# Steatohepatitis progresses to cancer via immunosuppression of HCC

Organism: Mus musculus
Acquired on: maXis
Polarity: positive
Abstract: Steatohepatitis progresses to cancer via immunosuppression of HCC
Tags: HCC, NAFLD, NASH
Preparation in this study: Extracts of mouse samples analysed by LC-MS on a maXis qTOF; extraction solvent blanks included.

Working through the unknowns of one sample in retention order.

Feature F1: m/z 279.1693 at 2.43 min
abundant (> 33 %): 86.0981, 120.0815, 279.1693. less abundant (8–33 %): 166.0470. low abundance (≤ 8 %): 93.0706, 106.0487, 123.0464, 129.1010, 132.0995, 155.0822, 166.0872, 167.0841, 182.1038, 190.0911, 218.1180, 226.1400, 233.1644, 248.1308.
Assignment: Tentative composition C15H23N2O3+.

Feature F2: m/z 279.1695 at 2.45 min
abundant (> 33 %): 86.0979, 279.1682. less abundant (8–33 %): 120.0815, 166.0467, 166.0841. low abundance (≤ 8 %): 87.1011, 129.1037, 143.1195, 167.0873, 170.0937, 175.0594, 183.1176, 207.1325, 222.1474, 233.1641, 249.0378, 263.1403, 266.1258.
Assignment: C15H23N2O3+; most likely C15H22N2O3 as [M+H]+. No structure assigned.

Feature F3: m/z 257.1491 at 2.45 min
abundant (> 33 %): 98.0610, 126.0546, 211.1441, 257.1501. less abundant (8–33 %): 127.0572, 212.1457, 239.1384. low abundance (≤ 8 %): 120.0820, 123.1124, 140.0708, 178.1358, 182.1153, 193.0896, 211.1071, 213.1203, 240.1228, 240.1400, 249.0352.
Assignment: C12H21N2O4+; most likely C12H20N2O4 as [M+H]+. No structure assigned. Class: Carboxylic acids and derivatives. (p = 0.83).
Peak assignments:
- m/z 98.0610 C5H8NO+
- m/z 126.0546 C6H8NO2+
- m/z 140.0708 C7H10NO2+
- m/z 211.1071 C10H15N2O3+
- m/z 211.1441 C11H19N2O2+
- m/z 239.1384 C12H19N2O3+
- m/z 257.1501 C12H21N2O4+ precursor
Chance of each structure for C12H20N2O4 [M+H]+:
- CCC(C)C(NC(=O)C1CCCN1C=O)C(=O)O (in silico): 9%
- CCC(C)C(NC(=O)CN1CCCC1=O)C(=O)O: 7%
- CCC(C)C(NC(=O)C1CCC(=O)N1C)C(=O)O: 5%
- CC(C)CC(NC(=O)C1CCCN1C=O)C(=O)O (in silico): 3%
- other: 76%

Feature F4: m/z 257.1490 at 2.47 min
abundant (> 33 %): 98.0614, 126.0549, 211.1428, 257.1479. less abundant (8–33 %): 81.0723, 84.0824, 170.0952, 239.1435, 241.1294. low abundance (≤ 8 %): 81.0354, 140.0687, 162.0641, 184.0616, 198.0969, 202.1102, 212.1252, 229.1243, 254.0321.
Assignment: Formula: undetermined. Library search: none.

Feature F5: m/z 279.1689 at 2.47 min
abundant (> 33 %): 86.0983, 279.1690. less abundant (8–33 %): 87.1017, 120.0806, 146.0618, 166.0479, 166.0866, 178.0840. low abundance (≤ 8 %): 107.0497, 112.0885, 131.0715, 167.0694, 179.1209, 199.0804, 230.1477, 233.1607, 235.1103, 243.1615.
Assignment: C15H23N2O3+; most likely C15H22N2O3 as [M+H]+. No structure assigned.

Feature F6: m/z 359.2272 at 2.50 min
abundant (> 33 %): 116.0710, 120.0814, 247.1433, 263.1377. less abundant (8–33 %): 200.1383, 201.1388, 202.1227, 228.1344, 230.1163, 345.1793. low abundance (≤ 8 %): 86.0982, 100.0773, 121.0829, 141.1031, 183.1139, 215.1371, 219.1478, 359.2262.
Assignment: Tentative composition C16H31N4O5+. (p = 0.59).
Peak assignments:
- m/z 116.0710 C5H10NO2+
- m/z 120.0814 C8H10N+
- m/z 141.1031 C7H13N2O+
- m/z 201.1388 C13H17N2+
- m/z 202.1227 C13H16NO+
- m/z 228.1344 C10H18N3O3+
- m/z 247.1433 C14H19N2O2+
- m/z 359.2262 C16H31N4O5+ precursor

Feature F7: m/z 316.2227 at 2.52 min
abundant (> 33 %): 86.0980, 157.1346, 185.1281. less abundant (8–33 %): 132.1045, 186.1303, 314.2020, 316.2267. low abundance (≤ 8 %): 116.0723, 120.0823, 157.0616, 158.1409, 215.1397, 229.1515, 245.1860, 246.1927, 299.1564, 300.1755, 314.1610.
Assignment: C15H30N3O4+; most likely C15H29N3O4 as [M+H]+. No structure assigned. This scan alone may not settle the call. (p = 0.74).
Peak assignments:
- m/z 157.0616 C6H9N2O3+
- m/z 157.1346 C8H17N2O+
- m/z 185.1281 C9H17N2O2+
- m/z 245.1860 C12H25N2O3+
- m/z 316.2267 C15H30N3O4+ precursor
Chance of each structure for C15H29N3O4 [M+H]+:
- Leu-Ala-Leu, CC(C)CC(N)C(=O)NC(C)C(=O)NC(CC(C)C)C(=O)O: 11%
- Ala-Ile-Ile, CCC(C)C(NC(=O)C(NC(=O)C(C)N)C(C)CC)C(=O)O: 5%
- Ala-Leu-Leu, CC(C)CC(NC(=O)C(CC(C)C)NC(=O)C(C)N)C(=O)O: 4%
- Ala-Ile-Leu, CCC(C)C(NC(=O)C(C)N)C(=O)NC(CC(C)C)C(=O)O: 3%
- Ala-Leu-Ile, CCC(C)C(NC(=O)C(CC(C)C)NC(=O)C(C)N)C(=O)O: 3%
- other: 74%

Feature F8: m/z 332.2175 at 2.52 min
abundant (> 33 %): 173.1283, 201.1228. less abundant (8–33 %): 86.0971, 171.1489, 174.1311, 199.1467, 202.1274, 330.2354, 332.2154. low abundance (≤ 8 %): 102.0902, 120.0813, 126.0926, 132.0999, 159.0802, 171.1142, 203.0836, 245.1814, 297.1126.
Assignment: C15H30N3O5+; most likely C15H29N3O5 as [M+H]+. No structure assigned. This scan alone may not settle the call. (p = 0.92).
Peak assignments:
- m/z 86.0971 C5H12N+
- m/z 120.0813 C8H10N+
- m/z 159.0802 C11H11O+
- m/z 171.1489 C9H19N2O+
- m/z 173.1283 C8H17N2O2+
- m/z 201.1228 C9H17N2O3+
- m/z 332.2154 C15H30N3O5+ precursor

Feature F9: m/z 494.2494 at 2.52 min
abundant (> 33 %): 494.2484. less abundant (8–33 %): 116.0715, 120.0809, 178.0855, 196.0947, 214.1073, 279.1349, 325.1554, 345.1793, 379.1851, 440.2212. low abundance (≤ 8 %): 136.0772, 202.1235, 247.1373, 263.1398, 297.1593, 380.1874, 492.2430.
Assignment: Small ions: 120.0809 C8H10N+, 116.0715 C5H10NO2+. Formula: undetermined. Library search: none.

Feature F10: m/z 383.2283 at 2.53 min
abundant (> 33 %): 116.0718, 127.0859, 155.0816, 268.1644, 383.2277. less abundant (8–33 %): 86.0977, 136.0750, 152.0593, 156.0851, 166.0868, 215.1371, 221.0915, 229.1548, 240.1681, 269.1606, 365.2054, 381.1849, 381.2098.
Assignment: C18H31N4O5+; most likely C18H30N4O5 as [M+H]+. No structure assigned. (p = 0.81).
Peak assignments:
- m/z 127.0859 C6H11N2O+
- m/z 136.0750 C8H10NO+
- m/z 155.0816 C7H11N2O2+
- m/z 166.0868 C9H12NO2+
- m/z 221.0915 C11H13N2O3+
- m/z 229.1548 C11H21N2O3+
- m/z 268.1644 C13H22N3O3+
- m/z 269.1606 C12H21N4O3+
- m/z 383.2277 C18H31N4O5+ precursor
Chance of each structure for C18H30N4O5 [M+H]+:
- CCC(C)C(NC(=O)C1CCCN1C(=O)CN)C(=O)N1CCCC1C(=O)O: 14%
- CC(C)CC(NC(=O)C1CCCN1C(=O)CN)C(=O)N1CCCC1C(=O)O (in silico): 3%
- other: 83%

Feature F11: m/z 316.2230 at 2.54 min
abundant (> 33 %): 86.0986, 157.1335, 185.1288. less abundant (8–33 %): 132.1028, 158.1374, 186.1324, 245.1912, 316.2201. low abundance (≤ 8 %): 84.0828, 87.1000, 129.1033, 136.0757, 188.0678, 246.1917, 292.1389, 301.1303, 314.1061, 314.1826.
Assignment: C15H30N3O4+; most likely C15H29N3O4 as [M+H]+. No structure assigned. This scan alone may not settle the call. (p = 0.74).
Peak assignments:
- m/z 129.1033 C6H13N2O+
- m/z 132.1028 C6H14NO2+
- m/z 136.0757 C8H10NO+
- m/z 157.1335 C8H17N2O+
- m/z 185.1288 C9H17N2O2+
- m/z 188.0678 C6H10N3O4+
- m/z 316.2201 C15H30N3O4+ precursor
Chance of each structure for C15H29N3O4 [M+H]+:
- Leu-Ala-Leu, CC(C)CC(N)C(=O)NC(C)C(=O)NC(CC(C)C)C(=O)O: 11%
- Ala-Ile-Ile, CCC(C)C(NC(=O)C(NC(=O)C(C)N)C(C)CC)C(=O)O: 5%
- Ala-Leu-Leu, CC(C)CC(NC(=O)C(CC(C)C)NC(=O)C(C)N)C(=O)O: 4%
- Ala-Ile-Leu, CCC(C)C(NC(=O)C(C)N)C(=O)NC(CC(C)C)C(=O)O: 3%
- Ala-Leu-Ile, CCC(C)C(NC(=O)C(CC(C)C)NC(=O)C(C)N)C(=O)O: 3%
- other: 74%

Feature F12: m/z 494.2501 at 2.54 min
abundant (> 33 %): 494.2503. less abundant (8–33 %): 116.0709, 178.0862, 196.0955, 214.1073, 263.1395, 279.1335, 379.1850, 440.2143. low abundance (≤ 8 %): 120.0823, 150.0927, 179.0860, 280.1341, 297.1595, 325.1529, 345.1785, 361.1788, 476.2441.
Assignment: Small ions: 116.0709 C5H10NO2+. Formula: undetermined. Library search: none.

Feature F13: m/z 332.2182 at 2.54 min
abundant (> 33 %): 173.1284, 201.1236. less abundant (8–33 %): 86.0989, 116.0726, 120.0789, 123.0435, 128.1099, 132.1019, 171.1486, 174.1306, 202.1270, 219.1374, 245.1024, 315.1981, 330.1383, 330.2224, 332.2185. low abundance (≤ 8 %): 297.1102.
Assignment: C15H30N3O5+; most likely C15H29N3O5 as [M+H]+. No structure assigned. This scan alone may not settle the call. (p = 0.89).
Peak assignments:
- m/z 123.0435 C7H7O2+
- m/z 132.1019 C6H14NO2+
- m/z 171.1486 C9H19N2O+
- m/z 173.1284 C8H17N2O2+
- m/z 201.1236 C9H17N2O3+
- m/z 219.1374 C14H19O2+
- m/z 332.2185 C15H30N3O5+ precursor

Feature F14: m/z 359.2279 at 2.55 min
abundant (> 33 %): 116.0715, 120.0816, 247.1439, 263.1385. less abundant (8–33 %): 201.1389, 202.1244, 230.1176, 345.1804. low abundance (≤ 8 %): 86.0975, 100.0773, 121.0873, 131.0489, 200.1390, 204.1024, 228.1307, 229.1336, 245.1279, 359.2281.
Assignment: Tentative composition C16H31N4O5+. (p = 0.59).
Peak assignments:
- m/z 86.0975 C5H12N+
- m/z 116.0715 C5H10NO2+
- m/z 120.0816 C8H10N+
- m/z 131.0489 C9H7O+
- m/z 200.1390 C9H18N3O2+
- m/z 201.1389 C13H17N2+
- m/z 229.1336 C14H17N2O+
- m/z 230.1176 C14H16NO2+
- m/z 245.1279 C14H17N2O2+
- m/z 247.1439 C14H19N2O2+
- m/z 263.1385 C14H19N2O3+
- m/z 359.2281 C16H31N4O5+ precursor

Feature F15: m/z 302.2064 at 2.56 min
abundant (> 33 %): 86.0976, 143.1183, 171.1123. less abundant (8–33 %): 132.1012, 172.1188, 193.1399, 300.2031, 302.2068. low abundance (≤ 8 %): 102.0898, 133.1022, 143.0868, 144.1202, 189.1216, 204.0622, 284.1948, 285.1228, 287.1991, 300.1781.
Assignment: C14H28N3O4+; most likely C14H27N3O4 as [M+H]+. No structure assigned. This scan alone may not settle the call. (p = 0.90).
Peak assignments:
- m/z 132.1012 C6H14NO2+
- m/z 143.1183 C7H15N2O+
- m/z 171.1123 C8H15N2O2+
- m/z 302.2068 C14H28N3O4+ precursor
Chance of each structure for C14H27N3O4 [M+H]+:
- Ala-Leu-Val, CC(C)CC(NC(=O)C(C)N)C(=O)NC(C(=O)O)C(C)C: 15%
- Ala-Ile-Val, CCC(C)C(NC(=O)C(C)N)C(=O)NC(C(=O)O)C(C)C: 8%
- Ala-Val-Leu, CC(C)CC(NC(=O)C(NC(=O)C(C)N)C(C)C)C(=O)O: 3%
- other: 74%

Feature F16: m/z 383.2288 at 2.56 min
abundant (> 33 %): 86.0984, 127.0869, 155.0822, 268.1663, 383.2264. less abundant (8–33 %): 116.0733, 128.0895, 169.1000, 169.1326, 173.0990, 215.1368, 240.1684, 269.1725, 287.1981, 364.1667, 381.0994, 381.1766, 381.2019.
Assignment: C18H31N4O5+; most likely C18H30N4O5 as [M+H]+. No structure assigned. (p = 0.82).
Peak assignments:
- m/z 127.0869 C6H11N2O+
- m/z 155.0822 C7H11N2O2+
- m/z 268.1663 C13H22N3O3+
- m/z 287.1981 C14H27N2O4+
- m/z 383.2264 C18H31N4O5+ precursor
Chance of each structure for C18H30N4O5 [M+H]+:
- CCC(C)C(NC(=O)C1CCCN1C(=O)CN)C(=O)N1CCCC1C(=O)O: 19%
- CC(C)CC(NC(=O)C1CCCN1C(=O)CN)C(=O)N1CCCC1C(=O)O (in silico): 4%
- CC=C(NC(=O)C(C)N)C(=O)NC(CC(C)C)C(=O)N1CCCC1C(=O)O (in silico): 3%
- other: 74%

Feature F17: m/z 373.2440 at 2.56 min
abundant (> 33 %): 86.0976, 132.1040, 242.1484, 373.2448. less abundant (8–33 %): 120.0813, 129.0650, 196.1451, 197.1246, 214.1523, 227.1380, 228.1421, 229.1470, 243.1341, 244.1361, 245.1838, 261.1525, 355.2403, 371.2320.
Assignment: Tentative composition C17H33N4O5+. This scan alone may not settle the call.

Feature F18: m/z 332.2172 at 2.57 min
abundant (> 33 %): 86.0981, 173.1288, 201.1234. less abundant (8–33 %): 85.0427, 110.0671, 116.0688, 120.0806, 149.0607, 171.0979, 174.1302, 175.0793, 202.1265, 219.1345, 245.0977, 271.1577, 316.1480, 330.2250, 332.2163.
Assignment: Tentative composition C15H30N3O5+. (p = 0.83).
Peak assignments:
- m/z 120.0806 C8H10N+
- m/z 149.0607 C9H9O2+
- m/z 173.1288 C8H17N2O2+
- m/z 201.1234 C9H17N2O3+
- m/z 219.1345 C9H19N2O4+
- m/z 332.2163 C15H30N3O5+ precursor
Chance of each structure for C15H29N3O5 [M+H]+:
- Ser-Leu-Leu, CC(C)CC(NC(=O)C(CC(C)C)NC(=O)C(N)CO)C(=O)O: 19%
- Ser-Ile-Ile, CCC(C)C(NC(=O)C(NC(=O)C(N)CO)C(C)CC)C(=O)O: 8%
- Thr-Val-Leu, CC(C)CC(NC(=O)C(NC(=O)C(N)C(C)O)C(C)C)C(=O)O: 8%
- Thr-Val-Ile, CCC(C)C(NC(=O)C(NC(=O)C(N)C(C)O)C(C)C)C(=O)O: 5%
- Ser-Leu-Ile, CCC(C)C(NC(=O)C(CC(C)C)NC(=O)C(N)CO)C(=O)O: 5%
- other: 55%

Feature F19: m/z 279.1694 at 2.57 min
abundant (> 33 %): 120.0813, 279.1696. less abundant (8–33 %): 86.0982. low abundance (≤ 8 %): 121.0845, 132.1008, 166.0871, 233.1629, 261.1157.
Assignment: Tentatively H-Ile-Phe, CCC(C)C(N)C(=O)NC(Cc1ccccc1)C(=O)O or a related isomer (C15H22N2O3, [M+H]+). Class: Carboxylic acids and derivatives. This scan alone may not settle the call. (p = 0.69).
Peak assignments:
- m/z 120.0813 C8H10N+
- m/z 279.1696 C15H23N2O3+ precursor
Chance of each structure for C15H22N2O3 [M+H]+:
- H-Ile-Phe, CCC(C)C(N)C(=O)NC(Cc1ccccc1)C(=O)O: 26%
- H-Leu-Phe-OH, CC(C)CC(N)C(=O)NC(Cc1ccccc1)C(=O)O: 16%
- other: 58%

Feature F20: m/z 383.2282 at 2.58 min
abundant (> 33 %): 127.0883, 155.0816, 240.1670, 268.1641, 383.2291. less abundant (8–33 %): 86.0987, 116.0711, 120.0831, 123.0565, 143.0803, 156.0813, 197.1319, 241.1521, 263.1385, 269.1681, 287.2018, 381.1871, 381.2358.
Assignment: C18H31N4O5+; most likely C18H30N4O5 as [M+H]+. No structure assigned.

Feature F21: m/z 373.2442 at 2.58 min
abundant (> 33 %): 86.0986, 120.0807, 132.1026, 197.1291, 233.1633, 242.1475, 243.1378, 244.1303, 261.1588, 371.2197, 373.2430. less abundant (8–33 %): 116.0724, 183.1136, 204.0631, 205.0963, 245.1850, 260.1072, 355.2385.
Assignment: Tentative composition C17H33N4O5+. This scan alone may not settle the call. (p = 0.85).
Peak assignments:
- m/z 120.0807 C8H10N+
- m/z 132.1026 C6H14NO2+
- m/z 183.1136 C9H15N2O2+
- m/z 197.1291 C10H17N2O2+
- m/z 205.0963 C11H13N2O2+
- m/z 244.1303 C10H18N3O4+
- m/z 245.1850 C12H25N2O3+
- m/z 261.1588 C15H21N2O2+
- m/z 373.2430 C17H33N4O5+ precursor
Chance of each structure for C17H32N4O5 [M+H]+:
- Leu-Gln-Leu, CC(C)CC(N)C(=O)NC(CCC(N)=O)C(=O)NC(CC(C)C)C(=O)O: 5%
- Ile-Gln-Ile, CCC(C)C(N)C(=O)NC(CCC(N)=O)C(=O)NC(C(=O)O)C(C)CC: 5%
- Gln-Ile-Leu, CCC(C)C(NC(=O)C(N)CCC(N)=O)C(=O)NC(CC(C)C)C(=O)O: 4%
- Leu-Gln-Ile, CCC(C)C(NC(=O)C(CCC(N)=O)NC(=O)C(N)CC(C)C)C(=O)O: 4%
- Ile-Gln-Leu, CCC(C)C(N)C(=O)NC(CCC(N)=O)C(=O)NC(CC(C)C)C(=O)O: 4%
- other: 78%

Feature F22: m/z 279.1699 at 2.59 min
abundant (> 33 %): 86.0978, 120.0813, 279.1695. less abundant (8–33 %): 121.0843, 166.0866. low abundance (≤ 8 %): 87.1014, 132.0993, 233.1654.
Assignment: Tentatively H-Ile-Phe, CCC(C)C(N)C(=O)NC(Cc1ccccc1)C(=O)O or a related isomer (C15H22N2O3, [M+H]+). Class: Carboxylic acids and derivatives. This scan alone may not settle the call. (p = 0.69).
Peak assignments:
- m/z 120.0813 C8H10N+
- m/z 166.0866 C9H12NO2+
- m/z 233.1654 C14H21N2O+
- m/z 279.1695 C15H23N2O3+ precursor
Chance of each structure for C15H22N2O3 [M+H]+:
- H-Ile-Phe, CCC(C)C(N)C(=O)NC(Cc1ccccc1)C(=O)O: 26%
- H-Leu-Phe-OH, CC(C)CC(N)C(=O)NC(Cc1ccccc1)C(=O)O: 16%
- other: 58%

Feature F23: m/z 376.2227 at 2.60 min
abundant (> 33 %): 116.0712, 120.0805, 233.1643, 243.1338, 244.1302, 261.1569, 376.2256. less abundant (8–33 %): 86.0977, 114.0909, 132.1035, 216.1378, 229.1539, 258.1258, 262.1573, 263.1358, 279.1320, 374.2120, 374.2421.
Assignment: C20H30N3O4+; most likely C20H29N3O4 as [M+H]+. No structure assigned. (p = 0.75).
Peak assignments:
- m/z 114.0909 C6H12NO+
- m/z 116.0712 C5H10NO2+
- m/z 120.0805 C8H10N+
- m/z 216.1378 C14H18NO+
- m/z 229.1539 C11H21N2O3+
- m/z 233.1643 C14H21N2O+
- m/z 243.1338 C11H19N2O4+
- m/z 244.1302 C10H18N3O4+
- m/z 258.1258 C16H18O3+•
- m/z 376.2256 C20H30N3O4+ precursor
Chance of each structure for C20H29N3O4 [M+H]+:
- Leu-Phe-Pro, CC(C)CC(N)C(=O)NC(Cc1ccccc1)C(=O)N1CCCC1C(=O)O: 20%
- Ile-Phe-Pro, CCC(C)C(N)C(=O)NC(Cc1ccccc1)C(=O)N1CCCC1C(=O)O: 17%
- Phe-Leu-Pro, CC(C)CC(NC(=O)C(N)Cc1ccccc1)C(=O)N1CCCC1C(=O)O: 9%
- Phe-Ile-Pro, CCC(C)C(NC(=O)C(N)Cc1ccccc1)C(=O)N1CCCC1C(=O)O: 8%
- other: 46%

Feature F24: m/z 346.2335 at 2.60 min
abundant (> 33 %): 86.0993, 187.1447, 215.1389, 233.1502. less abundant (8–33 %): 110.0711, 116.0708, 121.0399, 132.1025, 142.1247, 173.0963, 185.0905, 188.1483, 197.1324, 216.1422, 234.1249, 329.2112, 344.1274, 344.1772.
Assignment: Tentative composition C16H32N3O5+. (p = 0.83).
Peak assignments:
- m/z 110.0711 C5H8N3+
- m/z 116.0708 C5H10NO2+
- m/z 121.0399 C6H5N2O+
- m/z 132.1025 C6H14NO2+
- m/z 173.0963 C12H13O+
- m/z 187.1447 C9H19N2O2+
- m/z 197.1324 C15H17+
- m/z 215.1389 C10H19N2O3+
- m/z 233.1502 C10H21N2O4+
- m/z 234.1249 C14H18O3+•
Chance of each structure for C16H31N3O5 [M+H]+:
- Thr-Leu-Ile, CCC(C)C(NC(=O)C(CC(C)C)NC(=O)C(N)C(C)O)C(=O)O: 14%
- Ile-Thr-Leu, CCC(C)C(N)C(=O)NC(C(=O)NC(CC(C)C)C(=O)O)C(C)O: 8%
- Thr-Ile-Leu, CCC(C)C(NC(=O)C(N)C(C)O)C(=O)NC(CC(C)C)C(=O)O: 7%
- Leu-Thr-Leu, CC(C)CC(N)C(=O)NC(C(=O)NC(CC(C)C)C(=O)O)C(C)O: 7%
- Thr-Ile-Ile, CCC(C)C(NC(=O)C(NC(=O)C(N)C(C)O)C(C)CC)C(=O)O: 7%
- other: 57%

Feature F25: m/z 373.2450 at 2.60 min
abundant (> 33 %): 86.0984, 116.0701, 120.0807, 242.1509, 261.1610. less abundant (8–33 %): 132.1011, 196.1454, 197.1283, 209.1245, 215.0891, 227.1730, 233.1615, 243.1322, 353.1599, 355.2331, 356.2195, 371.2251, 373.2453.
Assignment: Tentative composition C17H33N4O5+. This scan alone may not settle the call. (p = 0.80).
Peak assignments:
- m/z 116.0701 C5H10NO2+
- m/z 120.0807 C8H10N+
- m/z 196.1454 C10H18N3O+
- m/z 197.1283 C10H17N2O2+
- m/z 209.1245 C6H17N4O4+
- m/z 215.0891 C8H13N3O4+•
- m/z 233.1615 C9H21N4O3+
- m/z 242.1509 C11H20N3O3+
- m/z 261.1610 C15H21N2O2+
- m/z 355.2331 C17H31N4O4+
- m/z 356.2195 C17H30N3O5+
- m/z 373.2453 C17H33N4O5+ precursor
Chance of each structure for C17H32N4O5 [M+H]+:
- Leu-Gln-Leu, CC(C)CC(N)C(=O)NC(CCC(N)=O)C(=O)NC(CC(C)C)C(=O)O: 5%
- Ile-Gln-Ile, CCC(C)C(N)C(=O)NC(CCC(N)=O)C(=O)NC(C(=O)O)C(C)CC: 5%
- Gln-Ile-Leu, CCC(C)C(NC(=O)C(N)CCC(N)=O)C(=O)NC(CC(C)C)C(=O)O: 4%
- Leu-Gln-Ile, CCC(C)C(NC(=O)C(CCC(N)=O)NC(=O)C(N)CC(C)C)C(=O)O: 4%
- Ile-Gln-Leu, CCC(C)C(N)C(=O)NC(CCC(N)=O)C(=O)NC(CC(C)C)C(=O)O: 4%
- other: 78%
